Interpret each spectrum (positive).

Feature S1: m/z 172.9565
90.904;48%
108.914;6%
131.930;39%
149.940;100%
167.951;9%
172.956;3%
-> Likely inorganic or metal-containing ion. Confidence 0.80. Observed at 113 s.

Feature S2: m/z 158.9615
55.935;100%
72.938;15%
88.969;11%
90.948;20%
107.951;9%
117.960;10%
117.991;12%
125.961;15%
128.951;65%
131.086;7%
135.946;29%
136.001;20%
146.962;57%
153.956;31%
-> Likely inorganic or metal-containing ion. Confidence 0.80. Observed at 97 s.

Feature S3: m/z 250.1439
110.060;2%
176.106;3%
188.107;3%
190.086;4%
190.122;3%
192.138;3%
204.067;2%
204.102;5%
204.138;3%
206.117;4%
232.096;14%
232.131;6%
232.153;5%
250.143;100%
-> Ion formula probably C14H20NO3+. Observed at 91 s.

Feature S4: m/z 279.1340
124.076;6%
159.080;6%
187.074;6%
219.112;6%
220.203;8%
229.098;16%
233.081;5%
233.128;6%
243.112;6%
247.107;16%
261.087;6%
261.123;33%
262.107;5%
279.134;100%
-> Ion formula probably C14H19N2O4+. This scan alone may not settle the call. Observed at 113 s.

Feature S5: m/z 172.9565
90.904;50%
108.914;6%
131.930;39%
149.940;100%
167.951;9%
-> Likely inorganic or metal-containing ion. Confidence 0.80. Observed at 107 s.

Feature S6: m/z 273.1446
88.076;32% = C4H10NO+
100.076;18% = C5H10NO+
110.060;25% = C6H8NO+
111.044;72% = C6H7O2+
128.071;64% = C6H10NO2+
140.070;25% = C7H10NO2+
141.066;21% = C6H9N2O2+
213.124;33% = C10H17N2O3+ (loss of C2H4O2)
214.107;21% = C10H16NO4+ (loss of C2H5NO)
219.182;38%
226.109;49% = C11H16NO4+ (loss of CH5NO)
231.134;86% = C10H19N2O4+ (loss of C2H2O)
240.126;86%
255.150;100%
-> Ion formula probably C12H21N2O5+. This scan alone may not settle the call. Confidence 0.76. Observed at 94 s.

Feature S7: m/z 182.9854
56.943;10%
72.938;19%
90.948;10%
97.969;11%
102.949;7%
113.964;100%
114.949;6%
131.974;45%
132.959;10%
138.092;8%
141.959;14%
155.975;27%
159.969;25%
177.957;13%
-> Likely iron adduct ion: FeC5H7N2O2+. Confidence 0.91. Observed at 111 s.

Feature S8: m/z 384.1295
74.097;100% = C4H12N+
85.029;9% = C4H5O2+
110.060;7% = C6H8NO+
130.085;7%
141.114;7%
152.071;8% = C8H10NO2+
219.029;12% = C11H7O5+
219.053;11% = C11H9NO4+•
274.107;9%
292.117;8%
302.104;9%
320.112;14%
348.107;21%
366.119;12% = C17H20NO8+ (loss of H2O)
-> C17H22NO9+; most likely C17H21NO9 as [M+H]+. No structure assigned. This scan alone may not settle the call. Confidence 0.77. Observed at 111 s.
Ranked candidates for C17H21NO9 [M+H]+: CC(=O)OC1C(=O)NC2OC(=O)C34CC(=O)OC3C(O)C(O)(C(C)(C)C)C214 0.12 | other 0.88

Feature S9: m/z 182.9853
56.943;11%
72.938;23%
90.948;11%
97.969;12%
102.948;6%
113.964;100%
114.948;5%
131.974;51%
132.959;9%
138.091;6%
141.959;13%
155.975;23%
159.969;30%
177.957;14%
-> Likely inorganic or metal-containing ion. Confidence 0.80. Observed at 105 s.

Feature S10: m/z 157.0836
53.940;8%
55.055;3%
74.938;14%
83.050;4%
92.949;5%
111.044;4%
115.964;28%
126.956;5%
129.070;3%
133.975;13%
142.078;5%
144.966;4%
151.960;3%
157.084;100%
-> Small ions: 111.044 C6H7O2+, 83.050 C5H7O+. Observed at 100 s.

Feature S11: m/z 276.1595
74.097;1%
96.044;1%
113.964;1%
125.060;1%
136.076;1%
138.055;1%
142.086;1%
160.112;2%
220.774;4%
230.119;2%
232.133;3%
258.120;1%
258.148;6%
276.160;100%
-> Composition C16H22NO3+; not identified further. Observed at 96 s.

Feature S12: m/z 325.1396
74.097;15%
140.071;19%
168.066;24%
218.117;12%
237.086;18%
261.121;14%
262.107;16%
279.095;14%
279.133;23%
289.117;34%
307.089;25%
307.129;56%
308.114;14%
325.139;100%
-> Ion formula probably C15H21N2O6+. Observed at 93 s.

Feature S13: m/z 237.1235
115.964;5%
119.086;4% = C9H11+
121.065;3% = C8H9O+
121.101;3% = C9H13+
135.080;4% = C9H11O+
163.075;6% = C10H11O2+ (loss of C2H6N2O)
191.120;11%
192.101;7%
205.097;8% = C11H13N2O2+ (loss of CH4O)
219.076;5%
219.114;11% = C12H15N2O2+ (loss of H2O)
219.150;6%
220.096;4% = C12H14NO3+ (loss of NH3)
237.123;100% = precursor
-> Composition C12H17N2O3+; not identified further. This scan alone may not settle the call. Confidence 0.97. Observed at 102 s.
Ranked candidates for C12H16N2O3 [M+H]+: Cyclobarbital, CCC1(C2=CCCCC2)C(=O)NC(=O)NC1=O 0.33 | other 0.67

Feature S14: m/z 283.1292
147.080;11%
176.107;14% = C11H14NO+
191.070;12% = C11H11O3+ (loss of C2H8N2O2)
192.102;11% = C11H14NO2+ (loss of C2H5NO3)
220.097;16% = C12H14NO3+ (loss of CH5NO2)
225.271;11%
233.092;12% = C12H13N2O3+ (loss of CH6O2)
237.123;16% = C12H17N2O3+ (loss of CH2O2)
238.106;14%
265.083;18%
265.118;42% = C13H17N2O4+ (loss of H2O)
266.102;15%
268.979;14%
283.129;100% = precursor
-> C13H19N2O5+; most likely C13H18N2O5 as [M+H]+. No structure assigned. Confidence 0.70. Observed at 95 s.

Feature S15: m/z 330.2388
57.071;9% = C4H9+
74.097;100% = C4H12N+
95.050;6% = C6H7O+
100.076;5% = C5H10NO+
111.044;5% = C6H7O2+
112.076;15% = C6H10NO+
128.071;18% = C6H10NO2+
140.070;4% = C7H10NO2+
194.118;6%
204.102;4%
212.128;5% = C11H18NO3+
222.112;14%
240.123;87%
257.150;33% = C12H21N2O4+ (loss of C4H11N)
-> Composition C16H32N3O4+; not identified further. This scan alone may not settle the call. Confidence 0.92. Observed at 100 s.

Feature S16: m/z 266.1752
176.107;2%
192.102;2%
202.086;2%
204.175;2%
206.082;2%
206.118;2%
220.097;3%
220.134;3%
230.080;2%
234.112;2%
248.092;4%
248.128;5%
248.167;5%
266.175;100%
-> C15H24NO3+; most likely C15H23NO3 as [M+H]+. No structure assigned. Observed at 98 s.

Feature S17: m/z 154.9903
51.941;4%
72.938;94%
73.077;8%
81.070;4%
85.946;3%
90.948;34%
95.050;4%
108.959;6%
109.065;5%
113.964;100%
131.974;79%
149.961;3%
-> Likely inorganic or metal-containing ion. Confidence 0.80. Observed at 109 s.

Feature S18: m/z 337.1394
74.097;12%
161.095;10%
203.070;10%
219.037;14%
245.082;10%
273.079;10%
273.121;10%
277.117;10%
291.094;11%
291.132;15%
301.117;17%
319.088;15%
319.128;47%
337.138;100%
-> Small ions: 74.097 C4H12N+. Observed at 109 s.

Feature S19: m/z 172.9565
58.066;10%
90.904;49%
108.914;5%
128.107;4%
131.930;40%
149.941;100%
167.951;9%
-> Likely inorganic or metal-containing ion. Confidence 0.80. Observed at 90 s.

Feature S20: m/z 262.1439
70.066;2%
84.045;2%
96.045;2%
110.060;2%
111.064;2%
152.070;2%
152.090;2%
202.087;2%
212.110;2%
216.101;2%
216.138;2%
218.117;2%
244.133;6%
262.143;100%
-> C15H20NO3+; most likely C15H19NO3 as [M+H]+. No structure assigned. Observed at 95 s.

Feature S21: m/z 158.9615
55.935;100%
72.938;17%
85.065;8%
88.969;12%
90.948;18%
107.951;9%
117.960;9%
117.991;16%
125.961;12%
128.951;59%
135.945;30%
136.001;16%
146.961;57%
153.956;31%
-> Likely inorganic or metal-containing ion. Confidence 0.80. Observed at 91 s.

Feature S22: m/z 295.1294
147.080;5% = C10H11O+
162.091;5% = C10H12NO+
167.080;16%
175.075;6% = C11H11O2+
203.071;5% = C12H11O3+ (loss of C2H8N2O2)
231.111;7%
232.097;6% = C13H14NO3+ (loss of CH5NO2)
249.123;10%
263.140;6%
277.081;10%
277.118;31% = C14H17N2O4+ (loss of H2O)
277.156;6%
278.102;6%
295.128;100% = precursor
-> Ion formula probably C14H19N2O5+. Confidence 0.85. Observed at 92 s.

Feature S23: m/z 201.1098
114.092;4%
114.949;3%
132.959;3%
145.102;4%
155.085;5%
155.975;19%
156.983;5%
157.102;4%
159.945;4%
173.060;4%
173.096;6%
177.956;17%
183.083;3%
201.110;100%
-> Unassigned. Observed at 115 s.

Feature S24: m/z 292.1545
74.097;3% = C4H12N+
98.060;2% = C5H8NO+
126.091;2% = C7H12NO+
190.086;2% = C11H12NO2+
204.102;2% = C12H14NO2+ (loss of C4H8O2)
218.081;2%
218.118;2% = C13H16NO2+ (loss of C3H6O2)
230.155;2% = C15H20NO+ (loss of CH2O3)
246.112;3%
246.147;2%
274.110;4%
274.144;5% = C16H20NO3+ (loss of H2O)
274.177;2%
292.155;100% = precursor
-> C16H22NO4+; most likely C16H21NO4 as [M+H]+. No structure assigned. Confidence 0.71. Observed at 98 s.

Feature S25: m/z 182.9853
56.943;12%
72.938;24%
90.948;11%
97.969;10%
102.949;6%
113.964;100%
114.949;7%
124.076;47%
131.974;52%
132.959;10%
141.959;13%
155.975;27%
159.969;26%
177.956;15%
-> Likely inorganic or metal-containing ion. Confidence 0.80. Observed at 89 s.

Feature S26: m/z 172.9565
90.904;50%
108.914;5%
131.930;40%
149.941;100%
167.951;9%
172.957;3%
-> Likely inorganic or metal-containing ion. Confidence 0.80. Observed at 102 s.

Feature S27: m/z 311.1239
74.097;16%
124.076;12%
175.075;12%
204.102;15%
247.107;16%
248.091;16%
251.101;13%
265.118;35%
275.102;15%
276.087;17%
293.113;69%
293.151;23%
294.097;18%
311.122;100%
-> Losses from the precursor: NH3 to 294.097, H2O + NH3 to 276.087. Small ions: 124.076 C7H10NO+, 74.097 C4H12N+. Observed at 91 s.

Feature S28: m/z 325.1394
74.097;21% = C4H12N+
105.070;14% = C8H9+
110.060;16% = C6H8NO+
261.120;15%
262.107;19% = C14H16NO4+ (loss of CH5NO2)
279.097;22%
279.134;28% = C14H19N2O4+ (loss of CH2O2)
280.116;18%
289.116;17%
290.102;14% = C15H16NO5+ (loss of H2O + NH3)
307.091;16%
307.128;67%
308.113;15% = C15H18NO6+ (loss of NH3)
325.139;100% = precursor
-> Ion formula probably C15H21N2O6+. Confidence 0.88. Observed at 99 s.

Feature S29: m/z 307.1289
74.097;29% = C4H12N+
152.071;9% = C8H10NO2+
171.081;10% = C12H11O+
189.091;9% = C12H13O2+
215.070;10% = C13H11O3+ (loss of C2H8N2O2)
218.778;17%
243.108;10%
245.128;12%
261.121;13%
263.138;10%
271.107;10%
289.117;33%
289.155;10%
307.128;100% = precursor
-> Composition C15H19N2O5+; not identified further. This scan alone may not settle the call. Confidence 0.92. Observed at 107 s.

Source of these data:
Source given for the study: environmental samples
Mass spectrometer: Q Exactive
Method: LC-MS/MS positive mode, Q Exactive
Setting: shipboard incubation experiment
Material: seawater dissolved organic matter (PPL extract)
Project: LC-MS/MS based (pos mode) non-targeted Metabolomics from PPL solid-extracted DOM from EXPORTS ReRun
